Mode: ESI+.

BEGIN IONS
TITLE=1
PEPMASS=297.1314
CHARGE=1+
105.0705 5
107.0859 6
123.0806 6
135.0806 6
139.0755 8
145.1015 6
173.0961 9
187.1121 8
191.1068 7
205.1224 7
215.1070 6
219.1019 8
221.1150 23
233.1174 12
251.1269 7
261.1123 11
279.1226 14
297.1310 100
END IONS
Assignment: Precursor loses H2O to 279.1226, CH2O2 to 251.1269. Small ions: 145.1015 C11H13+, 135.0806 C9H11O+, 123.0806 C8H11O+, 107.0859 C8H11+, 105.0705 C8H9+. No formula scored well. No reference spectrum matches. It comes off at 300 s.

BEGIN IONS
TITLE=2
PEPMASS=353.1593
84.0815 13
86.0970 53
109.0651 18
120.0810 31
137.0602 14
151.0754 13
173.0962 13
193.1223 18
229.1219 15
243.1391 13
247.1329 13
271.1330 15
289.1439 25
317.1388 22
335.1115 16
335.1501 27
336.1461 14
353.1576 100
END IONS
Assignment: Precursor loses H2O to 335.1501, 2 H2O to 317.1388, CH2O2 + H2O to 289.1439, C6H12O6 to 173.0962. Small ions: 137.0602 C8H9O2+, 120.0810 C8H10N+, 109.0651 C7H9O+, 86.0970 C5H12N+, 84.0815 C5H10N+. Often a marker: 120.0810 (phenylalanine immonium), 86.0970 (leucine or isoleucine immonium), 84.0815 (lysine or pipecolate immonium); isomers are possible. No formula scored well. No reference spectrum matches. It comes off at 302 s.

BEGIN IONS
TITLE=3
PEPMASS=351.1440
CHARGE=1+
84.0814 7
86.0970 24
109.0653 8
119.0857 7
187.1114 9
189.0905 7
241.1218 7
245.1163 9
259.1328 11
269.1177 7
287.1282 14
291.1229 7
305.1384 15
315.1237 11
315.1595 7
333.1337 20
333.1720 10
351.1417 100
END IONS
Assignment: Precursor loses H2O to 333.1337, 2 H2O to 315.1237, CH2O2 to 305.1384, CH2O2 + H2O to 287.1282. Small ions: 119.0857 C9H11+, 109.0653 C7H9O+, 86.0970 C5H12N+, 84.0814 C5H10N+. Often a marker: 86.0970 (leucine or isoleucine immonium), 84.0814 (lysine or pipecolate immonium); isomers are possible. No formula scored well. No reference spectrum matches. It comes off at 303 s.

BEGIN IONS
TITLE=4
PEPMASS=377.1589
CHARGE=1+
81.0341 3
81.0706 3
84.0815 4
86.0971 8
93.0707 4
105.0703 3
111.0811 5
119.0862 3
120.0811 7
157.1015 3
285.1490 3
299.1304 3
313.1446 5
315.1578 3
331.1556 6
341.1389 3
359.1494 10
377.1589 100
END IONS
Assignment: Precursor loses H2O to 359.1494, 2 H2O to 341.1389, CH2O2 + H2O to 313.1446. Small ions: 157.1015 C12H13+, 120.0811 C8H10N+, 119.0862 C9H11+, 111.0811 C7H11O+, 105.0703 C8H9+, 93.0707 C7H9+, 86.0971 C5H12N+, 84.0815 C5H10N+, 81.0706 C6H9+, 81.0341 C5H5O+. Often a marker: 120.0811 (phenylalanine immonium), 86.0971 (leucine or isoleucine immonium), 84.0815 (lysine or pipecolate immonium); isomers are possible. No formula scored well. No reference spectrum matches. It comes off at 305 s.

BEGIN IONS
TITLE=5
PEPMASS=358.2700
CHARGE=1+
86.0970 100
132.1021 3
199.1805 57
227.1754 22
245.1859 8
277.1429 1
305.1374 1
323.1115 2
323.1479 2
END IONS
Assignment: C18H36N3O4+; most likely C18H35N3O4 as [M+H]+. No structure assigned. (p = 0.99). It comes off at 306 s.
Structure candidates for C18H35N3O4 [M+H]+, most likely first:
- Leu-leu-leu, CC(C)CC(N)C(=O)NC(CC(C)C)C(=O)NC(CC(C)C)C(=O)O, p=15%
- Ile-Ile-Ile, CCC(C)C(N)C(=O)NC(C(=O)NC(C(=O)O)C(C)CC)C(C)CC, p=4%
- other, p=81%
Peaks:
- m/z 245.1859 C12H25N2O3+
- m/z 227.1754 C12H23N2O2+
- m/z 199.1805 C11H23N2O+
- m/z 86.0970 C5H12N+

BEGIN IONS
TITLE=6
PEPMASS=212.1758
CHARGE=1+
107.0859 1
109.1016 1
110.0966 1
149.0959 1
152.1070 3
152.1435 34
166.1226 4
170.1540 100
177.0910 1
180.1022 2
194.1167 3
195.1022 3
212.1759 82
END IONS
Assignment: C11H22N3O+; most likely C11H21N3O as [M+H]+. No structure assigned. (p = 0.81). It comes off at 308 s.
Peaks:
- m/z 212.1759 C11H22N3O+ precursor
- m/z 170.1540 C10H20NO+ (loss of CH2N2)
- m/z 166.1226 C10H16NO+ (loss of CH6N2)
- m/z 152.1435 C10H18N+ (loss of CH4N2O)

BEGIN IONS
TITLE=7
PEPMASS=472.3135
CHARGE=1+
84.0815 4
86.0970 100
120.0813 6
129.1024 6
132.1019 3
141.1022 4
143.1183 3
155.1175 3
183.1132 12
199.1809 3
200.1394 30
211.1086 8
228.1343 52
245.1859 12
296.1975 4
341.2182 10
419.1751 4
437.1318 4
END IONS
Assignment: C22H42N5O6+; most likely C22H41N5O6 as [M+H]+. No structure assigned. (p = 0.87). It comes off at 309 s.
Peaks:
- m/z 341.2182 C16H29N4O4+
- m/z 296.1975 C15H26N3O3+
- m/z 245.1859 C12H25N2O3+
- m/z 228.1343 C10H18N3O3+
- m/z 211.1086 C10H15N2O3+
- m/z 200.1394 C9H18N3O2+
- m/z 183.1132 C9H15N2O2+
- m/z 129.1024 C6H13N2O+
- m/z 120.0813 C8H10N+
- m/z 86.0970 C5H12N+
- m/z 84.0815 C5H10N+

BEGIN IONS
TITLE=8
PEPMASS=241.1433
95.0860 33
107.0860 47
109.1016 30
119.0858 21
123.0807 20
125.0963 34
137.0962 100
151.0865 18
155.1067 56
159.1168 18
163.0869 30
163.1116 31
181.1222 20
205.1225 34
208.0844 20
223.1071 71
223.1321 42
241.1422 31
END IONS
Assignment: C13H21O4+; most likely C13H20O4 as [M+H]+. No structure assigned. (p = 0.77). It comes off at 311 s.
Peaks:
- m/z 241.1422 C13H21O4+ precursor
- m/z 205.1225 C13H17O2+ (loss of 2 H2O)
- m/z 181.1222 C11H17O2+ (loss of C2H4O2)
- m/z 163.1116 C11H15O+ (loss of C2H6O3)
- m/z 159.1168 C12H15+ (loss of CH6O4)
- m/z 155.1067 C9H15O2+ (loss of C4H6O2)
- m/z 137.0962 C9H13O+
- m/z 125.0963 C8H13O+
- m/z 123.0807 C8H11O+
- m/z 119.0858 C9H11+
- m/z 109.1016 C8H13+
- m/z 107.0860 C8H11+
- m/z 95.0860 C7H11+

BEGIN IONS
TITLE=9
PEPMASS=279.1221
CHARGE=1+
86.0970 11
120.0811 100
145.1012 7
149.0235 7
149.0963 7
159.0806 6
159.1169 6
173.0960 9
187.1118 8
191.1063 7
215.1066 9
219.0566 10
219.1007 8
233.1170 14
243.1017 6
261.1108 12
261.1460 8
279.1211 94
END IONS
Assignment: Precursor loses CH2O2 to 233.1170. Small ions: 159.1169 C12H15+, 149.0963 C10H13O+, 145.1012 C11H13+, 120.0811 C8H10N+, 86.0970 C5H12N+. Often a marker: 120.0811 (phenylalanine immonium); isomers are possible. No formula scored well. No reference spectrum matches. It comes off at 315 s.

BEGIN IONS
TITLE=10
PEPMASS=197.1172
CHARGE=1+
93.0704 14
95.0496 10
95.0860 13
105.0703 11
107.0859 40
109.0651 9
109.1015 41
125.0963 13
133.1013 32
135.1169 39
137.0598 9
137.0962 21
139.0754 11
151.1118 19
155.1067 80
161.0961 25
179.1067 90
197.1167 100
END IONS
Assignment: Tentatively Loliolide, CC1(C)CC(O)CC2(C)OC(=O)C=C12 (C11H16O3, [M+H]+). (p = 0.54). It comes off at 315 s.
Structure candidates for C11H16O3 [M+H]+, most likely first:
- Loliolide, CC1(C)CC(O)CC2(C)OC(=O)C=C12, p=54%
- 2-acetyl-4,4,6-trimethylcyclohexane-1,3-dione, CC(=O)C1C(=O)C(C)CC(C)(C)C1=O, p=3%
- other, p=43%
Peaks:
- m/z 197.1167 C11H17O3+ precursor
- m/z 179.1067 C11H15O2+ (loss of H2O)
- m/z 161.0961 C11H13O+ (loss of 2 H2O)
- m/z 155.1067 C9H15O2+ (loss of C2H2O)
- m/z 151.1118 C10H15O+ (loss of CH2O2)
- m/z 139.0754 C8H11O2+ (loss of C3H6O)
- m/z 137.0962 C9H13O+ (loss of C2H4O2)
- m/z 137.0598 C8H9O2+ (loss of C3H8O)
- m/z 135.1169 C10H15+ (loss of CH2O3)
- m/z 133.1013 C10H13+ (loss of CH2O2 + H2O)
- m/z 125.0963 C8H13O+ (loss of C3H4O2)
- m/z 109.1015 C8H13+ (loss of C3H4O3)
- m/z 109.0651 C7H9O+ (loss of C4H8O2)
- m/z 107.0859 C8H11+ (loss of C3H6O3)
- m/z 105.0703 C8H9+ (loss of C3H8O3)
- m/z 95.0860 C7H11+
- m/z 95.0496 C6H7O+
- m/z 93.0704 C7H9+

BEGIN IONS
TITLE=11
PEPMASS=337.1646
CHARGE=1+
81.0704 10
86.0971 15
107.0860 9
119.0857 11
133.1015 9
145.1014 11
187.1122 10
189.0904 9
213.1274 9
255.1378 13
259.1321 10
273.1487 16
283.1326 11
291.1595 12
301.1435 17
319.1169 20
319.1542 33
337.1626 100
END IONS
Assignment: Precursor loses H2O to 319.1542, 2 H2O to 301.1435, CH2O2 to 291.1595, CH2O2 + H2O to 273.1487. Small ions: 145.1014 C11H13+, 133.1015 C10H13+, 119.0857 C9H11+, 107.0860 C8H11+, 86.0971 C5H12N+, 81.0704 C6H9+. Often a marker: 86.0971 (leucine or isoleucine immonium); isomers are possible. No formula scored well. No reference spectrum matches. It comes off at 316 s.

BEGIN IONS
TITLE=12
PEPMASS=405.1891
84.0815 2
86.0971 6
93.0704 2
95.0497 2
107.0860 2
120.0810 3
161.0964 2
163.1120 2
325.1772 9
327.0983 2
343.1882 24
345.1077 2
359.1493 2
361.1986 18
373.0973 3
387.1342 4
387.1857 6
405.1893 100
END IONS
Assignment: Small ions: 163.1120 C11H15O+, 120.0810 C8H10N+, 107.0860 C8H11+, 95.0497 C6H7O+, 93.0704 C7H9+, 86.0971 C5H12N+, 84.0815 C5H10N+. Often a marker: 86.0971 (leucine or isoleucine immonium); isomers are possible. No formula scored well. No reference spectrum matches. It comes off at 318 s.

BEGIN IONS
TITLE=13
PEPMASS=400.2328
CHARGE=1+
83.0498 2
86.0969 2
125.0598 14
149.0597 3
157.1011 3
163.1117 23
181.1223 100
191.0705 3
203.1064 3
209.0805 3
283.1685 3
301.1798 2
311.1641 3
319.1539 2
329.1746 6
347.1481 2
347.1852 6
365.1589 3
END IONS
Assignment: C20H34NO7+; most likely C20H30O7 as [M+NH4]+. No structure assigned. A better scan would help confirm this. (p = 0.74). It comes off at 319 s.
Peaks:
- m/z 347.1852 C20H27O5+ (loss of 2 H2O + NH3)
- m/z 329.1746 C20H25O4+ (loss of H9NO3)
- m/z 181.1223 C11H17O2+
- m/z 163.1117 C11H15O+
- m/z 125.0598 C7H9O2+

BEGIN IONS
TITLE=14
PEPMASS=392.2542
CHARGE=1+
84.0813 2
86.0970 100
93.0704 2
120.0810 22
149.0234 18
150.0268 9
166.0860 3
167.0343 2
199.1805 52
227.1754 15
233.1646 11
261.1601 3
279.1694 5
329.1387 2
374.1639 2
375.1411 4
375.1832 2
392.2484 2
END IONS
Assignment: Tentatively Leu-Leu-Phe, CC(C)CC(N)C(=O)NC(CC(C)C)C(=O)NC(Cc1ccccc1)C(=O)O or a related isomer (C21H33N3O4, [M+H]+). (p = 0.52). It comes off at 324 s.
Structure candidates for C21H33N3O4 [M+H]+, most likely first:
- Leu-Leu-Phe, CC(C)CC(N)C(=O)NC(CC(C)C)C(=O)NC(Cc1ccccc1)C(=O)O, p=21%
- Ile-Leu-Phe, CCC(C)C(N)C(=O)NC(CC(C)C)C(=O)NC(Cc1ccccc1)C(=O)O, p=5%
- Leu-Ile-Phe, CCC(C)C(NC(=O)C(N)CC(C)C)C(=O)NC(Cc1ccccc1)C(=O)O, p=5%
- Ile-Ile-Phe, CCC(C)C(N)C(=O)NC(C(=O)NC(Cc1ccccc1)C(=O)O)C(C)CC, p=4%
- other, p=65%
Peaks:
- m/z 233.1646 C14H21N2O+
- m/z 227.1754 C12H23N2O2+
- m/z 199.1805 C11H23N2O+
- m/z 149.0234 C8H5O3+
- m/z 120.0810 C8H10N+
- m/z 86.0970 C5H12N+

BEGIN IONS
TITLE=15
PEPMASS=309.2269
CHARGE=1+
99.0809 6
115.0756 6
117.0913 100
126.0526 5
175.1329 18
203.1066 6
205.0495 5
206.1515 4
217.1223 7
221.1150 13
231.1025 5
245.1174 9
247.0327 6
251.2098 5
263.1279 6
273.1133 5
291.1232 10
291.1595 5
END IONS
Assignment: C15H33O6+; most likely C15H32O6 as [M+H]+. No structure assigned. (p = 0.75). It comes off at 326 s.
Structure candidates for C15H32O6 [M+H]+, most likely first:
- PPG (5), CC(O)COC(C)COC(C)COC(C)COC(C)CO, p=41%
- CC(O)COC(C)COCC(C)OCC(C)OCC(C)O, p=13%
- CC(O)COCC(C)OC(C)COCC(C)OC(C)CO, p=5%
- other, p=41%
Peaks:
- m/z 175.1329 C9H19O3+
- m/z 117.0913 C6H13O2+
- m/z 115.0756 C6H11O2+
- m/z 99.0809 C6H11O+

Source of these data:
Source given for the study: environmental samples
MS platform: Q Exactive
Material: seawater dissolved organic matter
Extract: PPL solid-phase extraction
Dataset: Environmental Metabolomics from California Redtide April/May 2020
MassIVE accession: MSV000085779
